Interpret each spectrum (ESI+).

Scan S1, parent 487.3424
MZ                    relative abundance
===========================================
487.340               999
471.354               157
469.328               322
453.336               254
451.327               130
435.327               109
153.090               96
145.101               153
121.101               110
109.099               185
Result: Best ion formula, uncertain: C30H47O5+. Retention time: 5.2 min.

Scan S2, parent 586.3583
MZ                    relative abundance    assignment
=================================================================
586.355               999                   precursor
119.085               405                   C9H11+
109.063               342                   C7H9O+
107.086               720                   C8H11+
105.070               795
101.060               369                   C5H9O2+
95.048                309                   C6H7O+
93.070                445                   C7H9+
81.070                422                   C6H9+
79.054                317                   C6H7+
Result: Ion C30H52NO10+, likely [M+NH4]+ of C30H48O10; structure open. A better scan would help confirm this. Retention time: 5.2 min.

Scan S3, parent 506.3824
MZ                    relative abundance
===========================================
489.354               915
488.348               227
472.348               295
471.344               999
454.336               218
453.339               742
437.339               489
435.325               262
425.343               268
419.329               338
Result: Best ion formula, uncertain: C30H52NO5+. Retention time: 5.2 min.

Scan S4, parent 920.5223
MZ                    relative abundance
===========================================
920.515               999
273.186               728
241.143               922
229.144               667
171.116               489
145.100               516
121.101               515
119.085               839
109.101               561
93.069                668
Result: Small ions: 171.116 C13H15+, 145.100 C11H13+, 119.085 C9H11+, 109.101 C8H13+, 93.069 C7H9+. Retention time: 5.2 min.

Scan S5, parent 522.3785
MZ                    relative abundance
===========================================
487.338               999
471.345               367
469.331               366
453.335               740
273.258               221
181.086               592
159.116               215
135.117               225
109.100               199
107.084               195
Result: Composition C30H52NO6+; not identified further. A better scan would help confirm this. Retention time: 5.2 min.

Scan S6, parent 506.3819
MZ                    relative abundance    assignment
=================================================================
489.354               794                   C30H49O5+ (NH3 lost)
472.350               217
471.344               999                   C30H47O4+ (H2O + NH3 lost)
454.339               191
453.334               447                   C30H45O3+ (2 H2O + NH3 lost)
437.339               415
435.326               270
425.338               275                   C29H45O2+ (CH7NO3 lost)
419.331               308
109.098               205
Result: Best ion formula, uncertain: C30H52NO5+. Retention time: 5.2 min.

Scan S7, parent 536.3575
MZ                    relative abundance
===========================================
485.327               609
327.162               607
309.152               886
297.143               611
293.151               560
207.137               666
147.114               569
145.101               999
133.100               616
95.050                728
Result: Best ion formula, uncertain: C30H50NO7+. Retention time: 5.2 min.

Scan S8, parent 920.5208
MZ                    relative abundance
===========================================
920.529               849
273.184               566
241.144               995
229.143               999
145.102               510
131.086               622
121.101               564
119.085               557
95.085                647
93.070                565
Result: Small ions: 119.085 C9H11+, 95.085 C7H11+, 93.070 C7H9+. Retention time: 5.3 min.

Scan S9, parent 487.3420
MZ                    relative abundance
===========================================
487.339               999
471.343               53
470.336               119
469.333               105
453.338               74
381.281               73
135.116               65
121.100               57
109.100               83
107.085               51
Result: Composition C30H47O5+; not identified further. Retention time: 5.3 min.

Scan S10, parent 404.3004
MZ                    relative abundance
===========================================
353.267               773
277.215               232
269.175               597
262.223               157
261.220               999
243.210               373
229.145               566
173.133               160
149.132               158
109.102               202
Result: Small ions: 149.132 C11H17+. Candidate ion formulas, none certain: C21H42NO6+ (42% of fragment height). Retention time: 5.3 min.

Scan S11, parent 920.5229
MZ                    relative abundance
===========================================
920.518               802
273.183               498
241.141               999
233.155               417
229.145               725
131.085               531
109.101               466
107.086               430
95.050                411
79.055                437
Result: Small ions: 131.085 C10H11+, 109.101 C8H13+, 79.055 C6H7+. Retention time: 5.3 min.

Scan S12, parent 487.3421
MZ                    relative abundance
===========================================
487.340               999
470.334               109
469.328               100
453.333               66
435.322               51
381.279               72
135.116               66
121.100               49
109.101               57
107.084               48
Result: Best ion formula, uncertain: C30H47O5+. Retention time: 5.4 min.

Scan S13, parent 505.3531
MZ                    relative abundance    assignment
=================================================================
505.351               154                   precursor
489.354               399
488.347               999                   C30H48O5+•
487.336               99
474.331               102                   C29H46O5+•
473.325               609                   C29H45O5+ (CH4O lost)
471.341               151
455.348               118
453.333               123
109.101               84                    C8H13+
Result: Ion C30H49O6+, likely [M+H]+ of C30H48O6; structure open. Retention time: 5.4 min.

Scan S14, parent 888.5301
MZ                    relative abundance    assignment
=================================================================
349.236               674                   C21H33O4+
275.196               999
269.171               350
267.157               583                   C15H23O4+
241.144               539                   C16H19NO+•
229.142               788                   C12H21O4+
227.132               374
131.086               313
119.086               314                   C9H11+
109.101               422                   C8H13+
Result: Best ion formula, uncertain: C45H78NO16+. Retention time: 5.4 min.

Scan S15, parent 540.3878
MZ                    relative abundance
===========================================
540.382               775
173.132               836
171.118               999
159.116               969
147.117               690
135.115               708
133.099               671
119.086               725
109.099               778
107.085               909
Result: Small ions: 173.132 C13H17+, 159.116 C12H15+, 135.115 C10H15+, 107.085 C8H11+. Retention time: 5.4 min.

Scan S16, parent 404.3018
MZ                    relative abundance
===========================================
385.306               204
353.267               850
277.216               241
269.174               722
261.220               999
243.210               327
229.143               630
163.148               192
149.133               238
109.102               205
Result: Ion C21H42NO6+, likely [M+NH4]+ of C21H38O6; structure open. Retention time: 5.4 min.

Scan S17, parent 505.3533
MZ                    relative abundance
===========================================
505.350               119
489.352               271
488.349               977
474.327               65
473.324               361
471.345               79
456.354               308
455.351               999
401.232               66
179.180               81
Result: Ion C30H49O6+, likely [M+H]+ of C30H48O6; structure open. Retention time: 5.4 min.

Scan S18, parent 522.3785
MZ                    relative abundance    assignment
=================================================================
505.352               328                   C30H49O6+ (NH3 lost)
487.341               274                   C30H47O5+ (H2O + NH3 lost)
471.343               999
453.337               921
443.347               234                   C29H47O3+ (CH5NO3 lost)
435.328               248
425.341               519
361.272               460                   C23H37O3+ (C7H15NO3 lost)
161.131               245
109.101               423                   C8H13+
Result: Ion C30H52NO6+, likely [M+NH4]+ of C30H48O6; structure open. Retention time: 5.4 min.

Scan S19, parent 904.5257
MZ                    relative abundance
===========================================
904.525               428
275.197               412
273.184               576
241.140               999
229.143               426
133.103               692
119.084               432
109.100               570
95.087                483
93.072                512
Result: Best ion formula, uncertain: C45H78NO17+. Retention time: 5.4 min.

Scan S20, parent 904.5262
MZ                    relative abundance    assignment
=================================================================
365.231               999                   C21H33O5+
269.180               753
255.164               682
241.143               996                   C13H21O4+
229.144               766                   C15H19NO+•
145.102               730
119.086               833
95.084                808                   C7H11+
93.070                891                   C7H9+
81.070                699                   C6H9+
Result: Best ion formula, uncertain: C45H78NO17+. Retention time: 5.5 min.

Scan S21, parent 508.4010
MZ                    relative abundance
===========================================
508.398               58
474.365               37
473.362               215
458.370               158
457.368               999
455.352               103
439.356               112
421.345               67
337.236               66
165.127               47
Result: Best ion formula, uncertain: C30H54NO5+. A better scan would help confirm this. Retention time: 5.5 min.

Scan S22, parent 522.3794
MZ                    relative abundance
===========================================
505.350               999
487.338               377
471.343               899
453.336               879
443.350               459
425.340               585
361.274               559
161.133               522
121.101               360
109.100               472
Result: Ion C30H52NO6+, likely [M+NH4]+ of C30H48O6; structure open. Retention time: 5.5 min.

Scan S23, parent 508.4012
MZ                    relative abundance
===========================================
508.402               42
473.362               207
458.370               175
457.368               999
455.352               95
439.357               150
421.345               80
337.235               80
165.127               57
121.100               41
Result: Best ion formula, uncertain: C30H54NO5+. A better scan would help confirm this. Retention time: 5.5 min.

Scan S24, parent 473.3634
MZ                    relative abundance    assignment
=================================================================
473.362               999                   precursor
456.356               102
455.351               465                   C30H47O3+ (H2O lost)
439.355               100
397.308               175                   C27H41O2+ (C3H8O2 lost)
379.298               121                   C27H39O+ (C3H10O3 lost)
175.148               131                   C13H19+
161.132               112
147.116               105                   C11H15+
121.101               202
Result: Ion C30H49O4+, likely [M+H]+ of C30H48O4; structure open. Retention time: 5.5 min.

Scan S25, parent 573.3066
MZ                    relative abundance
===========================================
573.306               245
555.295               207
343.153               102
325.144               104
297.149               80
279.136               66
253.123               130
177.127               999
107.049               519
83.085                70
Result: Precursor loses H2O to 555.295. Small ions: 107.049 C7H7O+, 83.085 C6H11+. Candidate ion formulas, none certain: C33H41N4O5+ (89% of fragment height); C28H46N4NaO5S+ (95% of fragment height). Retention time: 5.5 min.

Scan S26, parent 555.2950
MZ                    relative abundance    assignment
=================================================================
555.293               998                   precursor
325.140               144                   C20H21O4+
307.134               132
297.147               113                   C19H21O3+
293.152               168                   C20H21O2+
279.137               108                   C19H19O2+
267.137               351                   C18H19O2+
253.122               618                   C17H17O2+
177.127               999                   C12H17O+
107.049               482                   C7H7O+
Result: Best ion formula, uncertain: C32H43O8+. Retention time: 5.6 min.

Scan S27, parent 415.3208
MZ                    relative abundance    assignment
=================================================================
415.320               999                   precursor
398.314               35
397.309               190                   C27H41O2+ (H2O lost)
379.300               37
273.221               39
255.212               34
247.204               17                    C17H27O+ (C10H16O2 lost)
175.148               21
173.134               17
161.132               15
Result: Composition C27H43O3+; not identified further. A better scan would help confirm this. Retention time: 5.6 min.
Ranked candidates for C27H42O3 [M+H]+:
delta7-Dafachronic acid, CC(CCCC(C)C1CCC2C3=CCC4CC(=O)CCC4(C)C3CCC21C)C(=O)O 0.12
none of these 0.88

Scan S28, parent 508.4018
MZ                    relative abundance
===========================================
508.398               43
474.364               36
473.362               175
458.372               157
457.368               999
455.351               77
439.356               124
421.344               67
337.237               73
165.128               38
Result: Ion C30H54NO5+, likely [M+NH4]+ of C30H50O5; structure open. Retention time: 5.6 min.

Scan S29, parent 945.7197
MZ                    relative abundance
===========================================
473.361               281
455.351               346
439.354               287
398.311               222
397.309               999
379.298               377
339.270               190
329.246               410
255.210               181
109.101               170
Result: Small ions: 109.101 C8H13+. Retention time: 5.6 min.

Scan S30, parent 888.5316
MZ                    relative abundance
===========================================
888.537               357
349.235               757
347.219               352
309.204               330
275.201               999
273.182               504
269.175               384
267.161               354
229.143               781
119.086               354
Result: Unassigned. Retention time: 5.6 min.

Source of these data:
Species: Euphorbia amygdaloides
MS platform: Maxis II q-TOF
Preparation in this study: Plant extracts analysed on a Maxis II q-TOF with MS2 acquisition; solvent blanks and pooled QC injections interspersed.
Dataset: Various plant parts
Keywords: Euphorbia, LC-MS
